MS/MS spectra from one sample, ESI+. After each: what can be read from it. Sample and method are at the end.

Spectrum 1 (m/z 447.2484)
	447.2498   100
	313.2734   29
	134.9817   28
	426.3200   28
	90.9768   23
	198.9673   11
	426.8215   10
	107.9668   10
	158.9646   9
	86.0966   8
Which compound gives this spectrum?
Small ions: 86.0966 C5H12N+. RT = 7.1 min

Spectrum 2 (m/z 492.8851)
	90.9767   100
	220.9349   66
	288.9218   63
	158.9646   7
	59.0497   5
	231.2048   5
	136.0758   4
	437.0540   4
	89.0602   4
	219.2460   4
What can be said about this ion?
Reads as inorganic or metal-containing ion. Estimated probability 0.80. RT = 7.1 min

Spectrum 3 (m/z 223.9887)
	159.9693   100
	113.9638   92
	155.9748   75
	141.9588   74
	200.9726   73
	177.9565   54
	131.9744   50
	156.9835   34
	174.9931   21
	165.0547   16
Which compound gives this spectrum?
Reads as inorganic or metal-containing ion. Estimated probability 0.80. RT = 7.1 min

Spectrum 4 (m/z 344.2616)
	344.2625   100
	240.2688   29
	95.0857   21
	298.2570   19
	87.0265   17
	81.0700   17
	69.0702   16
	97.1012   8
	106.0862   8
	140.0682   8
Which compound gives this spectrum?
Ion C19H38NO2S+, likely [M+H]+ of C19H37NO2S; structure open. Estimated probability 0.87. RT = 7.1 min.
Assigned peaks: 69.0702 C5H9+; 81.0700 C6H9+; 87.0265 C4H7S+; 95.0857 C7H11+; 97.1012 C7H13+; 106.0862 C4H12NO2+; 240.2688 C16H34N+; 298.2570 C18H36NS+ (loss of CH2O2); 344.2625 C19H38NO2S+ precursor
Chance of each structure for C19H37NO2S [M+H]+: 21% CCCCCCCCCCCCCCCC1NC(C(=O)O)CS1 (in silico); 79% other

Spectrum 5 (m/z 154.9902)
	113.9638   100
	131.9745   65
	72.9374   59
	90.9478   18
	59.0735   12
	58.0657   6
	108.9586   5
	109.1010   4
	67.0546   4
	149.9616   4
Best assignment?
Reads as inorganic or metal-containing ion. Estimated probability 0.80. RT = 7.1 min

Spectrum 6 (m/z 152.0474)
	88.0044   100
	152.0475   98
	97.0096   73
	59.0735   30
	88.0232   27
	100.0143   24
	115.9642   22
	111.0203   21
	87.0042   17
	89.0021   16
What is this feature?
No annotation. RT = 7.1 min

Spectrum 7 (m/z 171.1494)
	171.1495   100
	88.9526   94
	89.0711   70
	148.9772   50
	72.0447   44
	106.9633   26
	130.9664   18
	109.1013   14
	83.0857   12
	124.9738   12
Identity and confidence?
Ion C9H19N2O+, likely [M+H]+ of C9H18N2O; structure open. RT = 7.1 min

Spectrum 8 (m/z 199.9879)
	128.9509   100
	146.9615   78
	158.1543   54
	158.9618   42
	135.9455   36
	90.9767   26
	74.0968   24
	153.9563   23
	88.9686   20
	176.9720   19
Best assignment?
Reads as inorganic or metal-containing ion. Estimated probability 0.80. RT = 7.1 min

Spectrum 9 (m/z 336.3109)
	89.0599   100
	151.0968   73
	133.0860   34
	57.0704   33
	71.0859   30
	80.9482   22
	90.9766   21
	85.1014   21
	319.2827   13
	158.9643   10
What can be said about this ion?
Likely Triethylene Glycol Monododecyl Ether, CCCCCCCCCCCCOCCOCCOCCO or a close isomer (C18H38O4, [M+NH4]+). Estimated probability 0.75. RT = 7.1 min.
Assigned peaks: 57.0704 C4H9+; 71.0859 C5H11+; 85.1014 C6H13+; 151.0968 C6H15O4+
Chance of each structure for C18H38O4 [M+NH4]+: 75% Triethylene Glycol Monododecyl Ether, CCCCCCCCCCCCOCCOCCOCCO; 5% 2-[2-(2-dodecan-2-yloxyethoxy)ethoxy]ethanol, CCCCCCCCCCC(C)OCCOCCOCCO; 4% 2-[2-(2-dodecan-3-yloxyethoxy)ethoxy]ethanol, CCCCCCCCCC(CC)OCCOCCOCCO; 16% other

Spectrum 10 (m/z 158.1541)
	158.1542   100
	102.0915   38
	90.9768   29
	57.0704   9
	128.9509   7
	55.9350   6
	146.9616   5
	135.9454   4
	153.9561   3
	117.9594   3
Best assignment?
Ion C9H20NO+, likely [M+H]+ of C9H19NO; structure open. RT = 7.2 min

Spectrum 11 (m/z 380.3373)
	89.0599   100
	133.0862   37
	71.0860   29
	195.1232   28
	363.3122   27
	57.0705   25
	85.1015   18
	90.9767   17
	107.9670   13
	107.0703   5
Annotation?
Tentatively 3,6,9,12-Tetraoxatetracosan-1-ol, CCCCCCCCCCCCOCCOCCOCCOCCO or a related isomer (C20H42O5, [M+NH4]+). Class: Organooxygen compounds. Estimated probability 0.64. RT = 7.2 min.
Assigned peaks: 57.0705 C4H9+; 71.0860 C5H11+; 85.1015 C6H13+; 107.0703 C4H11O3+; 195.1232 C8H19O5+; 363.3122 C20H43O5+ (loss of NH3)
Chance of each structure for C20H42O5 [M+NH4]+: 64% 3,6,9,12-Tetraoxatetracosan-1-ol, CCCCCCCCCCCCOCCOCCOCCOCCO; 5% 2-[2-[2-[2-(5-methylundecoxy)ethoxy]ethoxy]ethoxy]ethanol, CCCCCCC(C)CCCCOCCOCCOCCOCCO; 31% other

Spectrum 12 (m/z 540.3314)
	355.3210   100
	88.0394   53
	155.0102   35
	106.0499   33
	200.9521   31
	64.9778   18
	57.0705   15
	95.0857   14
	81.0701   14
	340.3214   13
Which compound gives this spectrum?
Tentatively the lipid LPS 19:0 (C25H50NO9P, [M+H]+). Estimated probability 0.65. RT = 7.2 min.
Assigned peaks: 57.0705 C4H9+; 81.0701 C6H9+; 88.0394 C3H6NO2+; 95.0857 C7H11+; 106.0499 C3H8NO3+; 155.0102 C3H8O5P+; 340.3214 C21H42NO2+; 355.3210 C22H43O3+

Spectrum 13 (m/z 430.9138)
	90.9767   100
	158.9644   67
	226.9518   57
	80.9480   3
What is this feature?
Likely salt cluster ion: C6H6O12Na7+. Estimated probability 0.84. RT = 7.2 min

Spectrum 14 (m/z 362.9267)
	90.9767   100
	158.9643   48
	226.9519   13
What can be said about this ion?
Likely salt cluster ion: C5H5O10Na6+. Estimated probability 0.94. RT = 7.2 min

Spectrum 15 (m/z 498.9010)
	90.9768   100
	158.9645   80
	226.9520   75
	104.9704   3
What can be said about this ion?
Likely salt cluster ion: C7H3O10F6Na6+. Estimated probability 0.96. RT = 7.2 min

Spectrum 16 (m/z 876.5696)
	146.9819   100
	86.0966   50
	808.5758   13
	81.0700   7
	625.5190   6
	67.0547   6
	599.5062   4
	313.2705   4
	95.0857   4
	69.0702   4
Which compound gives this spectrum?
Small ions: 86.0966 C5H12N+, 81.0700 C6H9+, 67.0547 C5H7+. RT = 7.2 min

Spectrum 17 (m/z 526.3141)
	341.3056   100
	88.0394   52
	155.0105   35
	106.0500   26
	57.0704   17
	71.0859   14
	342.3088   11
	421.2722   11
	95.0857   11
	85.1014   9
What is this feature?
Tentatively the lipid LPS 18:0 (C24H48NO9P, [M+H]+). Estimated probability 0.92. RT = 7.2 min.
Assigned peaks: 57.0704 C4H9+; 71.0859 C5H11+; 85.1014 C6H13+; 88.0394 C3H6NO2+; 95.0857 C7H11+; 106.0500 C3H8NO3+; 155.0105 C3H8O5P+; 341.3056 C21H41O3+; 421.2722 C21H42O6P+

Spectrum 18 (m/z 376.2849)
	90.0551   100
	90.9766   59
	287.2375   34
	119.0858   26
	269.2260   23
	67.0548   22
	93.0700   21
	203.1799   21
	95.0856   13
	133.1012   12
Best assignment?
Tentatively the lipid FA 20:4 amide of alanine (C23H37NO3, [M+H]+). Estimated probability 0.54. RT = 7.3 min.
Assigned peaks: 67.0548 C5H7+; 90.0551 C3H8NO2+; 93.0700 C7H9+; 95.0856 C7H11+; 119.0858 C9H11+; 133.1012 C10H13+; 203.1799 C15H23+; 269.2260 C20H29+; 287.2375 C20H31O+ (loss of C3H7NO2)

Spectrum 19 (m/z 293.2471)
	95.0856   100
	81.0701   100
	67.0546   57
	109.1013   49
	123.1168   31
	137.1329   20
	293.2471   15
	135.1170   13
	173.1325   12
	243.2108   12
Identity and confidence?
Tentatively the lipid FA 18:3 methyl ester (C19H32O2, [M+H]+). Estimated probability 0.83. RT = 7.3 min.
Assigned peaks: 67.0546 C5H7+; 81.0701 C6H9+; 95.0856 C7H11+; 109.1013 C8H13+; 123.1168 C9H15+; 135.1170 C10H15+; 137.1329 C10H17+; 243.2108 C18H27+ (loss of CH6O2); 293.2471 C19H33O2+ precursor

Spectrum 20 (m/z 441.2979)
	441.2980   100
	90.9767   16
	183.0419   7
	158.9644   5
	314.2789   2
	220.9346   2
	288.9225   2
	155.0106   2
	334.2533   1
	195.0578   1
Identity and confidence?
Best ion formula, uncertain: C26H42NaO4+. A better scan would help confirm this. RT = 7.3 min

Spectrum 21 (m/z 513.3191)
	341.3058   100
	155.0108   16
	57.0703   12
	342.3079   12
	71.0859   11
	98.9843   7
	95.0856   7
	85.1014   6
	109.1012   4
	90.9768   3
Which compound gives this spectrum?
Probably LPG 18:0, C24H49O9P, as [M+H]+. Estimated probability 0.71. RT = 7.3 min.
Assigned peaks: 57.0703 C4H9+; 71.0859 C5H11+; 85.1014 C6H13+; 95.0856 C7H11+; 98.9843 H4O4P+; 155.0108 C3H8O5P+; 341.3058 C21H41O3+

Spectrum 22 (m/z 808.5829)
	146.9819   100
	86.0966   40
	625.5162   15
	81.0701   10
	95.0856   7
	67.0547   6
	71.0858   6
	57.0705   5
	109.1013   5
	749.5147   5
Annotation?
Ion C44H84NNaO8P+, likely [M+Na]+ of C44H84NO8P; structure open. Class: Glycerophospholipids. Estimated probability 0.73. RT = 7.3 min.
Assigned peaks: 57.0705 C4H9+; 67.0547 C5H7+; 71.0858 C5H11+; 81.0701 C6H9+; 86.0966 C5H12N+; 95.0856 C7H11+; 109.1013 C8H13+; 146.9819 C2H5NaO4P+

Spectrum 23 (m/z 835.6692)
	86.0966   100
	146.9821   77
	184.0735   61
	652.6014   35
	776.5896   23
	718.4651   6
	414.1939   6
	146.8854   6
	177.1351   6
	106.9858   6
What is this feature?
Best ion formula, uncertain: C47H93N2NaO6P+. Estimated probability 0.60. RT = 7.3 min.
Assigned peaks: 86.0966 C5H12N+; 106.9858 C2N2NaO2+; 146.9821 C2H5NaO4P+

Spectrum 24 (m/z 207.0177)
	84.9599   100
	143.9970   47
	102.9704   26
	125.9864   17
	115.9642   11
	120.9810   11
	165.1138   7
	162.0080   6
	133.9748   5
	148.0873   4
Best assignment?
Reads as inorganic or metal-containing ion. Estimated probability 0.80. RT = 7.3 min

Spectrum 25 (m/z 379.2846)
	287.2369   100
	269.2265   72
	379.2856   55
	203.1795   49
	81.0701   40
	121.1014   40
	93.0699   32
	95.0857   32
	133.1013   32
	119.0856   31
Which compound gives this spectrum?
Ion C23H39O4+, likely [M+H]+ of C23H38O4; structure open. Estimated probability 0.99. RT = 7.3 min.
Assigned peaks: 81.0701 C6H9+; 93.0699 C7H9+; 95.0857 C7H11+; 119.0856 C9H11+; 121.1014 C9H13+; 133.1013 C10H13+; 203.1795 C15H23+; 269.2265 C20H29+; 287.2369 C20H31O+ (loss of C3H8O3); 379.2856 C23H39O4+ precursor

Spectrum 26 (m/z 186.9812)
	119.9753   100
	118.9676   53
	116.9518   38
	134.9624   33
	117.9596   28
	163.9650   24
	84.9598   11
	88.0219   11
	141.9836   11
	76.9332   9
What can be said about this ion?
Reads as inorganic or metal-containing ion. Estimated probability 0.80. RT = 7.3 min

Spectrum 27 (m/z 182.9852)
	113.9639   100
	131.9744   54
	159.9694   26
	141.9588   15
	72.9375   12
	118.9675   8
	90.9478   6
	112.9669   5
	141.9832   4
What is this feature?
Reads as inorganic or metal-containing ion. Estimated probability 0.80. RT = 7.3 min

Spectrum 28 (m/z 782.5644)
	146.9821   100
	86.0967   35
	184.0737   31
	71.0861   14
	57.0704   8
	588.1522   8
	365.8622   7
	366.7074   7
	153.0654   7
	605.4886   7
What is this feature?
Best ion formula, uncertain: C42H82NNaO8P+. A better scan would help confirm this. Estimated probability 0.79. RT = 7.3 min.
Assigned peaks: 57.0704 C4H9+; 71.0861 C5H11+; 86.0967 C5H12N+; 146.9821 C2H5NaO4P+

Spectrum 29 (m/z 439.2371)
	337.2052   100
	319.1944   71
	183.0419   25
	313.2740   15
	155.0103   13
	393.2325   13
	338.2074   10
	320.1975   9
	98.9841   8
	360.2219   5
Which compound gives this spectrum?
Losses from the precursor: CH2O2 to 393.2325. Formula candidates: C20H41O6P2+ (87% of fragment height). RT = 7.3 min

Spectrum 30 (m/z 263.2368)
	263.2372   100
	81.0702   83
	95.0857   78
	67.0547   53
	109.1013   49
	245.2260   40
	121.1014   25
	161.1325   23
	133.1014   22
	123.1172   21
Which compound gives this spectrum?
The ion is C18H31O+. Estimated probability 1.00. RT = 7.4 min.
Assigned peaks: 67.0547 C5H7+; 81.0702 C6H9+; 95.0857 C7H11+; 109.1013 C8H13+; 121.1014 C9H13+; 123.1172 C9H15+; 133.1014 C10H13+; 161.1325 C12H17+; 245.2260 C18H29+ (loss of H2O); 263.2372 C18H31O+ precursor

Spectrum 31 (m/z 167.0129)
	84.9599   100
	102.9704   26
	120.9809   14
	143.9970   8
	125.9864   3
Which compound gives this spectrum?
Reads as inorganic or metal-containing ion. Estimated probability 0.80. RT = 7.4 min

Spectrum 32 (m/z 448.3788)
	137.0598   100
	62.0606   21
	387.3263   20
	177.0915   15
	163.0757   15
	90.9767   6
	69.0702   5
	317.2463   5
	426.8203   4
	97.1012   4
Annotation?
Formula candidates: C28H50NO3+ (66% of fragment height). Top candidate: [M+H]+ of C28H49NO3. Assuming C28H50NO3+: assigned ions: 387.3263 C26H43O2+, 177.0915 C11H13O2+, 163.0757 C10H11O2+, 137.0598 C8H9O2+, 97.1012 C7H13+, 69.0702 C5H9+, 62.0606 C2H8NO+. RT = 7.4 min

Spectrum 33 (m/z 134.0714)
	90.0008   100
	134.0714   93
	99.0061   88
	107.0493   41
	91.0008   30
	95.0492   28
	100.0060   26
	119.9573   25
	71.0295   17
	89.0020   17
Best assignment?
Best ion formula, uncertain: C7H8N3+. A better scan would help confirm this. Some main peaks are unassigned, so the spectrum may be mixed. RT = 7.4 min

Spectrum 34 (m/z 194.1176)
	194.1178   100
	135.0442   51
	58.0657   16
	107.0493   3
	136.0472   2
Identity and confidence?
Tentatively (4-carboxyphenyl)methyl-trimethylazanium, C[N+](C)(C)Cc1ccc(C(=O)O)cc1 (C11H16NO2, [M]+). Estimated probability 0.58. RT = 7.4 min.
Assigned peaks: 58.0657 C3H8N+; 107.0493 C7H7O+ (loss of C4H9NO); 135.0442 C8H7O2+ (loss of C3H9N); 194.1178 C11H16NO2+ precursor
Chance of each structure for C11H16NO2 [M]+: 58% (4-carboxyphenyl)methyl-trimethylazanium, C[N+](C)(C)Cc1ccc(C(=O)O)cc1; 6% (3-carboxyphenyl)methyl-trimethylazanium, C[N+](C)(C)Cc1cccc(C(=O)O)c1; 36% other
